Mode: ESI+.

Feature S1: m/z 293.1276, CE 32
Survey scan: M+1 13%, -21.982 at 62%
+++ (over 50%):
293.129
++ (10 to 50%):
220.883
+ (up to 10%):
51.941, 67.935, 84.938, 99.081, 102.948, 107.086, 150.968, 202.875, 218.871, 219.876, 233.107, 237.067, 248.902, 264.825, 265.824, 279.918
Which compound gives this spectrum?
Tentative composition C14H23NaO3P+. Another ion of the same compound would help confirm this. It comes off at 837 s.

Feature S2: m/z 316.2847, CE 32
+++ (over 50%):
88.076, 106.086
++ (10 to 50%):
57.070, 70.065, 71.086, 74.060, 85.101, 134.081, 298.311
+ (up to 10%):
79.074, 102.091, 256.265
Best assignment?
Ion C18H38NO3+, likely [M+H]+ of C18H37NO3; structure open. The spectrum may be mixed. It comes off at 837 s.
Chance of each structure for C18H37NO3 [M+H]+: N,N-bis(2-hydroxyethyl)tetradecanamide, CCCCCCCCCCCCCC(=O)N(CCO)CCO 25%; none of these 75%
Peak formulas, by exact mass: 256.265 C16H34NO+ loss of C2H4O2; 134.081 C5H12NO3+ loss of C13H26; 106.086 C4H12NO2+; 102.091 C5H12NO+; 88.076 C4H10NO+; 85.101 C6H13+; 74.060 C3H8NO+; 71.086 C5H11+; 70.065 C4H8N+; 57.070 C4H9+

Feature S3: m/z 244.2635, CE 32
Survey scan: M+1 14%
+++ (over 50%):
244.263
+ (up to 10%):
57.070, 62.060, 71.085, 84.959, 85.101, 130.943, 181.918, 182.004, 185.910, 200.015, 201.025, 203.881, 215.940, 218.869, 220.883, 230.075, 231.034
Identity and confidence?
Ion C15H34NO+, likely [M+H]+ of C15H33NO; structure open. It comes off at 837 s.

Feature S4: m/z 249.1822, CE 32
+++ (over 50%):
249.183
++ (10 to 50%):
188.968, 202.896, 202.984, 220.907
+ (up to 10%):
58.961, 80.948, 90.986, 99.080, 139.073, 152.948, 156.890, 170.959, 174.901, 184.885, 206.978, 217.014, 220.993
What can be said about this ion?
Reads as inorganic or metal-containing ion. The spectrum may be mixed. It comes off at 837 s.

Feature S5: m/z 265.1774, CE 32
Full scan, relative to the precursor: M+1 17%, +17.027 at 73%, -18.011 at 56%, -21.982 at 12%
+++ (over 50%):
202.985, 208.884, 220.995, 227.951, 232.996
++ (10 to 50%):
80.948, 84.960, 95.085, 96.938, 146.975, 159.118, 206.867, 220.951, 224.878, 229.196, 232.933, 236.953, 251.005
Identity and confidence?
Low-mass fragments fit 95.085 C7H11+. It comes off at 837 s.

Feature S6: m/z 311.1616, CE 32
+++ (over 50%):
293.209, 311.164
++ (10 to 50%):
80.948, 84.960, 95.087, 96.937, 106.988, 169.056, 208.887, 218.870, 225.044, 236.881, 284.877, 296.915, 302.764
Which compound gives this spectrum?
The ion is C18H24NaO3+. Another ion of the same compound would help confirm this. The spectrum may be mixed. It comes off at 837 s.

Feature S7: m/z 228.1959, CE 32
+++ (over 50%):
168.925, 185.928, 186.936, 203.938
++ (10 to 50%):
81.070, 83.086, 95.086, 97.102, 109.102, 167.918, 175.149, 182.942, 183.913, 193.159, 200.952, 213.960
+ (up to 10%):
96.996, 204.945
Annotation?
Tentative composition C13H26NO2+. The call may need more than this one scan. Some main peaks are unassigned, so the spectrum may be mixed. The spectrum may be mixed. It comes off at 837 s.

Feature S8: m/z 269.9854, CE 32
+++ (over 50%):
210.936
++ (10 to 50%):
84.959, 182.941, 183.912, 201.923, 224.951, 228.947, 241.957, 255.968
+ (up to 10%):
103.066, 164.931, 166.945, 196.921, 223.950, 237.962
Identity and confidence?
Reads as inorganic or metal-containing ion. It comes off at 837 s.

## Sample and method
MS platform: Thermo Q Exactive HF-X Orbitrap
Run type: pooled QC
Run details: material: Seminal plasma; chromatography: Reversed phase; Acquity UPLC HSS T3 C18 (100 x 2.1mm, 1.8um)
Project: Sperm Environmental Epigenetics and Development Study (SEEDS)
